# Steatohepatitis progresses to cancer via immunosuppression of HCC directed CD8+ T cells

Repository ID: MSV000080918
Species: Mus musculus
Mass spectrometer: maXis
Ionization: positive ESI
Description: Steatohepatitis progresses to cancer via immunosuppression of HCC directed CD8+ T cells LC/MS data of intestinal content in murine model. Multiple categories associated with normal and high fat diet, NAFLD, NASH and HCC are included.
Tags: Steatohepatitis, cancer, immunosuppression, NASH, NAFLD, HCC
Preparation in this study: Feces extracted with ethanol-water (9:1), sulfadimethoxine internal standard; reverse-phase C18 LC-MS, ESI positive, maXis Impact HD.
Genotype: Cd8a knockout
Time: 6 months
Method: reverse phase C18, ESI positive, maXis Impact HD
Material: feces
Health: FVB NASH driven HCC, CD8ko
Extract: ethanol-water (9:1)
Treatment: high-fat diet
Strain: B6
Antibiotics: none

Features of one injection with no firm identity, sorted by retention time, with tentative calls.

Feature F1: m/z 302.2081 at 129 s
  84.044 869 = C4H6NO+
  86.096 5947 = C5H12N+
  116.070 4587 = C5H10NO2+
  125.071 1128 = C6H9N2O+
  132.103 1600 = C6H14NO2+
  143.118 3979 = C7H15N2O+
  156.081 1189 = C11H10N+
  157.135 10000 = C8H17N2O+
  158.137 1097
  171.115 2791 = C8H15N2O2+
  174.077 1860 = C7H12NO4+
  185.129 9590 = C9H17N2O2+
  201.120 1387
  211.104 945
  231.171 1082 = C11H23N2O3+ loss of C3H5NO
  284.167 900
  300.191 1174
  300.678 1250
What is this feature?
Ion C14H28N3O4+, likely [M+H]+ of C14H27N3O4; structure open.
Possible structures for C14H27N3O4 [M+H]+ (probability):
- Ala-Ile-Val, CCC(C)C(NC(=O)C(C)N)C(=O)NC(C(=O)O)C(C)C 0.06
- Ala-Leu-Val, CC(C)CC(NC(=O)C(C)N)C(=O)NC(C(=O)O)C(C)C 0.04
- other 0.90

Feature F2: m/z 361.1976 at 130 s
  86.097 3347 = C5H12N+
  117.037 2302
  118.088 2450 = C5H12NO2+
  132.102 4436 = C6H14NO2+
  138.093 1753 = C8H12NO+
  140.108 3210 = C8H14NO+
  183.113 2715 = C9H15N2O2+
  186.114 2344 = C9H16NO3+
  200.131 2524
  201.125 3643 = C9H17N2O3+
  225.161 5024 = C12H21N2O2+
  232.119 5122 = C10H18NO5+
  233.126 1943
  245.131 3262 = C14H17N2O2+
  246.135 4329 = C11H20NO5+
  342.207 1964
  359.227 2439
  361.197 10000 = C16H29N2O7+ precursor
Identity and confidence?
Tentative composition C16H29N2O7+. This scan alone may not settle the call.

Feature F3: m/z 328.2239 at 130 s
  86.097 2532 = C5H12N+
  116.072 8306 = C5H10NO2+
  120.080 1337 = C8H10N+
  121.051 1301 = C4H9O4+
  130.065 1320 = C9H8N+
  164.094 10000
  173.131 1194 = C8H17N2O2+
  185.167 2281 = C10H21N2O+
  211.146 3726 = C11H19N2O2+
  212.154 1212
  213.158 5488
  214.164 1890
  215.139 4885 = C10H19N2O3+
  229.163 1212
  235.143 1444 = C13H19N2O2+ loss of C3H11NO2
  326.174 1658
  326.207 2871
  328.221 6382 = C16H30N3O4+ precursor
Annotation?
Tentative composition C16H30N3O4+. This scan alone may not settle the call.
Possible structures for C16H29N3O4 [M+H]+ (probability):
- Ile-Val-Pro, CCC(C)C(N)C(=O)NC(C(=O)N1CCCC1C(=O)O)C(C)C 0.11
- Leu-Val-Pro, CC(C)CC(N)C(=O)NC(C(=O)N1CCCC1C(=O)O)C(C)C 0.09
- Val-Ile-Pro, CCC(C)C(NC(=O)C(N)C(C)C)C(=O)N1CCCC1C(=O)O 0.06
- Val-Leu-Pro, CC(C)CC(NC(=O)C(N)C(C)C)C(=O)N1CCCC1C(=O)O 0.05
- other 0.69

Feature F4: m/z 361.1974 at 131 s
  86.097 4951 = C5H12N+
  116.072 2512 = C5H10NO2+
  118.087 2625 = C5H12NO2+
  132.104 1542 = C6H14NO2+
  140.108 3298 = C8H14NO+
  183.113 2454 = C9H15N2O2+
  186.112 2172 = C9H16NO3+
  201.125 1860 = C9H17N2O3+
  215.138 1802 = C10H19N2O3+
  225.161 2861 = C12H21N2O2+
  232.118 3965 = C10H18NO5+
  242.150 1698
  243.135 1787 = C11H19N2O4+
  245.131 1653 = C14H17N2O2+
  246.133 1682 = C11H20NO5+
  342.202 1564
  359.222 2002
  361.198 10000 = C16H29N2O7+ precursor
What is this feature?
Tentative composition C16H29N2O7+. This scan alone may not settle the call.

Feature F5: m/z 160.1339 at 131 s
  86.097 10000 = C5H12N+ loss of C3H6O2
  113.069 695
  114.091 1687 = C6H12NO+ loss of C2H6O
  114.133 1092
  126.054 471
  128.948 422
  141.953 918
  142.089 720
  160.134 7715 = C8H18NO2+ precursor
What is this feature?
Composition C8H18NO2+; not identified further. This scan alone may not settle the call.

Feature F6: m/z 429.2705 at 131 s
  86.097 2491 = C5H12N+
  116.070 1292
  195.146 667 = C6H19N4O3+
  211.146 807 = C11H19N2O2+
  213.161 765 = C11H21N2O2+
  214.127 646
  215.140 2913 = C10H19N2O3+
  217.120 1432 = C9H17N2O4+
  218.119 695 = C13H16NO2+
  283.126 652
  286.214 1053 = C14H28N3O3+
  314.212 912
  315.174 877 = C18H23N2O3+
  316.166 709 = C17H22N3O3+
  427.146 667
  427.204 955
  427.256 1698
  429.270 10000 = C20H37N4O6+ precursor
Identity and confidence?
Composition C20H37N4O6+; not identified further. Likely class: Polypeptides. This scan alone may not settle the call.

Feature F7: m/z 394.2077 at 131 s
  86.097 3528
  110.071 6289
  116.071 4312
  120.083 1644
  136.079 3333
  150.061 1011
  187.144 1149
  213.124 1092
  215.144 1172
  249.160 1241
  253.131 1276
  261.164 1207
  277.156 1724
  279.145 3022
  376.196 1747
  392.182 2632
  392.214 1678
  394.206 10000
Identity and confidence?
Neutral losses: H2O to 376.196. By mass alone: 116.071 C5H10NO2+, 86.097 C5H12N+. Often a marker: 86.097 (leucine or isoleucine immonium); isomers are possible.

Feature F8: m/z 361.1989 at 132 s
  86.097 8271 = C5H12N+
  116.070 3542 = C5H10NO2+
  118.086 5527 = C5H12NO2+
  132.103 2462 = C6H14NO2+
  140.107 3708 = C8H14NO+
  183.115 2598 = C9H15N2O2+
  186.111 2837
  197.129 3198 = C10H17N2O2+
  200.132 3303
  215.139 5903 = C10H19N2O3+
  225.123 2402 = C11H17N2O3+
  225.160 4294 = C12H21N2O2+
  231.170 2673 = C11H23N2O3+
  232.118 6113 = C10H18NO5+
  243.135 4910 = C11H19N2O4+
  342.207 4204
  359.227 3860
  361.198 10000 = C16H29N2O7+ precursor
Best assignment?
Tentative composition C16H29N2O7+. This scan alone may not settle the call.

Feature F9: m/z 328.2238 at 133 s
  86.097 1691 = C5H12N+
  116.071 2375 = C5H10NO2+
  126.060 588
  129.102 540 = C6H13N2O+
  164.094 1079 = C6H14NO4+
  173.129 789 = C8H17N2O2+
  182.079 515
  183.151 781 = C10H19N2O+
  185.167 668 = C10H21N2O+
  211.143 1562 = C11H19N2O2+
  213.122 555 = C10H17N2O3+
  213.158 531
  215.141 8672 = C10H19N2O3+
  216.144 741
  229.157 1981 = C11H21N2O3+ loss of C5H9NO
  326.169 926
  326.208 878
  328.224 10000 = C16H30N3O4+ precursor
What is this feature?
[M+H]+ of C16H29N3O4; a weak lead is Ile-Pro-Val, CCC(C)C(N)C(=O)N1CCCC1C(=O)NC(C(=O)O)C(C)C or something close to it.
Possible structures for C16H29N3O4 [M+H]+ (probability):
- Ile-Pro-Val, CCC(C)C(N)C(=O)N1CCCC1C(=O)NC(C(=O)O)C(C)C 0.21
- Leu-Pro-Val, CC(C)CC(N)C(=O)N1CCCC1C(=O)NC(C(=O)O)C(C)C 0.07
- Leu-Val-Pro, CC(C)CC(N)C(=O)NC(C(=O)N1CCCC1C(=O)O)C(C)C 0.03
- other 0.69

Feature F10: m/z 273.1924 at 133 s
  85.027 805
  86.095 782 = C5H12N+
  100.075 735
  105.073 630
  116.072 723 = C5H10NO2+
  119.049 817 = C8H7O+
  142.101 560
  151.078 1470
  156.080 817
  160.109 2708 = C6H14N3O2+
  168.139 1459 = C10H18NO+
  175.125 537 = C11H15N2+ loss of CH10N2O3
  179.072 747
  197.085 782
  214.143 2778 = C11H20NO3+ loss of CH5N3
  215.147 1225
  257.088 1155
  273.192 10000 = C12H25N4O3+ precursor
Annotation?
Ion C12H25N4O3+, likely [M+H]+ of C12H24N4O3; structure open. Likely class: Carboxylic acids and derivatives. This scan alone may not settle the call.
Possible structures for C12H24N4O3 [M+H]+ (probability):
- CCC(C)C(NC(=O)CCCCNC(=N)N)C(=O)O (in silico) 0.11
- CC(C)CC(NC(=O)CCCCNC(=N)N)C(=O)O (in silico) 0.07
- other 0.82

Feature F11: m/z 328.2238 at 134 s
  86.097 1747 = C5H12N+
  116.071 1429 = C5H10NO2+
  183.113 696 = C9H15N2O2+
  183.147 493
  185.165 517 = C10H21N2O+
  197.131 679 = C10H17N2O2+
  211.144 1277 = C11H19N2O2+
  213.123 439 = C10H17N2O3+
  213.162 770 = C11H21N2O2+
  215.139 5073 = C10H19N2O3+
  216.143 558
  229.157 2206 = C11H21N2O3+ loss of C5H9NO
  230.158 439
  308.203 348
  310.210 372
  326.170 794
  326.203 743
  328.224 10000 = C16H30N3O4+ precursor
What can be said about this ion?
[M+H]+ of C16H29N3O4; a weak lead is Ile-Pro-Val, CCC(C)C(N)C(=O)N1CCCC1C(=O)NC(C(=O)O)C(C)C or something close to it.
Possible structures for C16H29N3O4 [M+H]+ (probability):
- Ile-Pro-Val, CCC(C)C(N)C(=O)N1CCCC1C(=O)NC(C(=O)O)C(C)C 0.14
- Leu-Pro-Val, CC(C)CC(N)C(=O)N1CCCC1C(=O)NC(C(=O)O)C(C)C 0.06
- Leu-Val-Pro, CC(C)CC(N)C(=O)NC(C(=O)N1CCCC1C(=O)O)C(C)C 0.03
- other 0.77

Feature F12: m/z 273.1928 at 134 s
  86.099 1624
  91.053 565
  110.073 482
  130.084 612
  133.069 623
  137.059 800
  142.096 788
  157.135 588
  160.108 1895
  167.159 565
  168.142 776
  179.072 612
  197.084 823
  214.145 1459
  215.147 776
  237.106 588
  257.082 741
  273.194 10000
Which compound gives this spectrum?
Composition C12H25N4O3+; not identified further. This scan alone may not settle the call.

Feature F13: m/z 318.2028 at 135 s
  85.030 2333 = C4H5O2+
  86.096 10000 = C5H12N+
  116.070 9966 = C5H10NO2+
  120.082 2876 = C8H10N+
  127.089 2173
  132.105 2333
  143.119 2908 = C7H15N2O+
  147.118 2173 = C11H15+
  150.059 4729
  154.071 2300 = C4H12NO5+
  171.113 2268 = C8H15N2O2+
  173.130 5112 = C8H17N2O2+
  187.115 4026
  201.125 3579 = C9H17N2O3+
  215.127 2588
  274.149 2365
  316.184 2908
  318.201 6421 = C14H28N3O5+ precursor
Best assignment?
Ion C14H28N3O5+, likely [M+H]+ of C14H27N3O5; structure open. This scan alone may not settle the call.

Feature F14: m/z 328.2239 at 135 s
  86.096 2037 = C5H12N+
  116.071 803 = C5H10NO2+
  120.084 615
  129.103 717 = C6H13N2O+
  143.118 427 = C7H15N2O+
  164.073 447
  183.115 488 = C9H15N2O2+
  183.150 1240 = C10H19N2O+
  197.134 483 = C15H17+
  211.145 1290 = C11H19N2O2+
  213.122 732 = C10H17N2O3+
  213.159 503 = C11H21N2O2+
  215.139 4346 = C10H19N2O3+
  229.155 4910 = C11H21N2O3+ loss of C5H9NO
  230.157 828
  291.118 381
  326.203 1265
  328.224 10000 = C16H30N3O4+ precursor
Identity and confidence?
[M+H]+ of C16H29N3O4; a weak lead is Ile-Pro-Val, CCC(C)C(N)C(=O)N1CCCC1C(=O)NC(C(=O)O)C(C)C or something close to it.
Possible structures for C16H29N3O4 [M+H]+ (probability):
- CCC(C)C(NC(=O)C1CCCN1C(=O)C(N)C(C)C)C(=O)O 0.24
- Diprotin B, CC(C)CC(NC(=O)C1CCCN1C(=O)C(N)C(C)C)C(=O)O 0.17
- Ile-Pro-Val, CCC(C)C(N)C(=O)N1CCCC1C(=O)NC(C(=O)O)C(C)C 0.07
- other 0.52

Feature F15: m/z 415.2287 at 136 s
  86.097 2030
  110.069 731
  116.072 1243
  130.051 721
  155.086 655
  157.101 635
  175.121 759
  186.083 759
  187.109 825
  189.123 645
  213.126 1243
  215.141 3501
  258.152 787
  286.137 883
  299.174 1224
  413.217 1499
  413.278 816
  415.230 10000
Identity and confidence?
By mass alone: 116.072 C5H10NO2+, 86.097 C5H12N+. Often a marker: 86.097 (leucine or isoleucine immonium); isomers are possible.

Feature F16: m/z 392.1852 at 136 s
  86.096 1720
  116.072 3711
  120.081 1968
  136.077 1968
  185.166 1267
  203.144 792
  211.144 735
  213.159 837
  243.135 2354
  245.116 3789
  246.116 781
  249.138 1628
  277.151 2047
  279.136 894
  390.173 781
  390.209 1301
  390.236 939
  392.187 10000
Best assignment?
By mass alone: 116.072 C5H10NO2+, 86.096 C5H12N+. Often a marker: 86.096 (leucine or isoleucine immonium); isomers are possible.

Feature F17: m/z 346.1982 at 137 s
  86.096 6045 = C5H12N+
  116.067 1904
  129.102 2216 = C6H13N2O+
  132.101 2505 = C6H14NO2+
  170.062 1967 = C11H8NO+
  187.109 4844 = C8H15N2O3+
  201.123 10000 = C9H17N2O3+
  202.128 1884
  203.119 2546 = C12H15N2O+
  214.118 2112 = C9H16N3O3+
  215.104 6191 = C9H15N2O4+
  228.135 1904 = C10H18N3O3+
  229.117 4431 = C10H17N2O4+
  229.152 1823
  247.123 2174
  267.205 3271
  344.217 3850
  346.194 3748
Best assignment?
Ion C15H28N3O6+, likely [M+H]+ of C15H27N3O6; structure open. This scan alone may not settle the call.

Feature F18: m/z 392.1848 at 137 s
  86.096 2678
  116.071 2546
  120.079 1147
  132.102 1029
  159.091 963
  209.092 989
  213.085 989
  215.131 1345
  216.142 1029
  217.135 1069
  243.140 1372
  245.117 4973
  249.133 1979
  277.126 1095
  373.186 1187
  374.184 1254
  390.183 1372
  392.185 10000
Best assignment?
By mass alone: 116.071 C5H10NO2+, 86.096 C5H12N+. Often a marker: 86.096 (leucine or isoleucine immonium); isomers are possible.

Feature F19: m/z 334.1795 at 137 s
  86.097 6938 = C5H12N+
  157.076 2032 = C10H9N2+
  173.131 5708 = C8H17N2O2+
  175.086 3184 = C10H11N2O+
  185.072 2465 = C11H9N2O+
  187.143 2095 = C9H19N2O2+
  201.124 10000 = C9H17N2O3+
  202.129 2197
  215.141 6060 = C10H19N2O3+
  219.137 3328
  229.120 1786 = C10H17N2O4+
  233.149 4106
  288.168 2095
  314.209 2053
  316.171 4128
  332.167 2197
  332.213 3469
  334.176 5298 = C17H24N3O4+ precursor
What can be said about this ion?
Ion C17H24N3O4+, likely [M+H]+ of C17H23N3O4; structure open. This scan alone may not settle the call.
Possible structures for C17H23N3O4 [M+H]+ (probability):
- Ala-Pro-Phe, CC(N)C(=O)N1CCCC1C(=O)NC(Cc1ccccc1)C(=O)O 0.49
- other 0.51

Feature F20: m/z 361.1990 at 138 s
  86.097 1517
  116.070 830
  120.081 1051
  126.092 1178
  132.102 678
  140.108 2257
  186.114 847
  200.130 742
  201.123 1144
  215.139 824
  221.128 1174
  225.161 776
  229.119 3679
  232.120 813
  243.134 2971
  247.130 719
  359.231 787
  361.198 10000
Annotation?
Neutral losses: C6H10O4 to 215.139. By mass alone: 116.070 C5H10NO2+, 86.097 C5H12N+. Often a marker: 86.097 (leucine or isoleucine immonium); isomers are possible. Tentative formulas, best first: C16H29N2O7+ (score 0.46, explains 88%).

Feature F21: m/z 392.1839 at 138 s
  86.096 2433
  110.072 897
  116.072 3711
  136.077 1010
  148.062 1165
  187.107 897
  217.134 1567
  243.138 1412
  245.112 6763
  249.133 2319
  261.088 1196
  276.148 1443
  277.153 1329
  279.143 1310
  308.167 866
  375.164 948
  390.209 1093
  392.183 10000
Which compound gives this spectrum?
By mass alone: 116.072 C5H10NO2+, 86.096 C5H12N+. Often a marker: 86.096 (leucine or isoleucine immonium); isomers are possible.

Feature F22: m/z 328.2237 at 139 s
  86.097 1898 = C5H12N+
  116.071 1031 = C5H10NO2+
  120.081 287 = C8H10N+
  136.076 630 = C8H10NO+
  183.150 285 = C10H19N2O+
  185.164 531 = C10H21N2O+
  196.134 294 = C11H18NO2+
  197.130 555 = C10H17N2O2+
  211.144 706 = C11H19N2O2+
  213.125 561 = C10H17N2O3+
  213.160 4202 = C11H21N2O2+
  214.162 406
  215.140 4192 = C10H19N2O3+
  216.142 430
  229.156 2084 = C11H21N2O3+ loss of C5H9NO
  231.169 279 = C11H23N2O3+ loss of C5H7NO
  326.215 272
  328.224 10000 = C16H30N3O4+ precursor
What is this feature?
[M+H]+ of C16H29N3O4; a weak lead is Ile-Pro-Val, CCC(C)C(N)C(=O)N1CCCC1C(=O)NC(C(=O)O)C(C)C or something close to it.
Possible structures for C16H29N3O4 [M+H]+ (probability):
- Ile-Pro-Val, CCC(C)C(N)C(=O)N1CCCC1C(=O)NC(C(=O)O)C(C)C 0.14
- Leu-Pro-Val, CC(C)CC(N)C(=O)N1CCCC1C(=O)NC(C(=O)O)C(C)C 0.06
- Leu-Val-Pro, CC(C)CC(N)C(=O)NC(C(=O)N1CCCC1C(=O)O)C(C)C 0.03
- other 0.77

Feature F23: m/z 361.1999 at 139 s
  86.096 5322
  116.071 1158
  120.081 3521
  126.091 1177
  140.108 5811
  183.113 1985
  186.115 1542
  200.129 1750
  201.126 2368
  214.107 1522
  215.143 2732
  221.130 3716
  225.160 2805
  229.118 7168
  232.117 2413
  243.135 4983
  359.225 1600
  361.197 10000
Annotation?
Neutral losses: C6H10O4 to 215.143. By mass alone: 116.071 C5H10NO2+, 86.096 C5H12N+. Often a marker: 86.096 (leucine or isoleucine immonium); isomers are possible. Tentative formulas, best first: C16H29N2O7+ (score 0.19, explains 90%).

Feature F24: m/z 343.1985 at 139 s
  84.080 2247 = C5H10N+
  86.097 7212 = C5H12N+
  116.070 8174 = C5H10NO2+
  129.103 2148 = C6H13N2O+
  132.103 2371 = C6H14NO2+
  150.055 2494 = C8H8NO2+
  199.182 3235 = C11H23N2O+
  201.125 2469 = C9H17N2O3+
  229.156 7729 = C11H21N2O3+
  239.136 3506 = C7H19N4O5+
  267.137 3235 = C13H19N2O4+ loss of C2H8N2O
  306.047 2593
  309.145 10000
  310.147 2742
  326.170 8223 = C15H24N3O5+ loss of NH3
  327.183 2791
  336.203 2715
  343.197 8618 = C15H27N4O5+ precursor
Annotation?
Ion C15H27N4O5+, likely [M+H]+ of C15H26N4O5; structure open.

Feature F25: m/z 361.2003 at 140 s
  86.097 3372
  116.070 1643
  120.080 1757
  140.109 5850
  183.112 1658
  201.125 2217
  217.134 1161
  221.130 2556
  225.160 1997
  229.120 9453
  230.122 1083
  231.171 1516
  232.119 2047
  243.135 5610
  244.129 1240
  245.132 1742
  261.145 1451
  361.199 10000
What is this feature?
By mass alone: 116.070 C5H10NO2+, 86.097 C5H12N+. Often a marker: 86.097 (leucine or isoleucine immonium); isomers are possible.
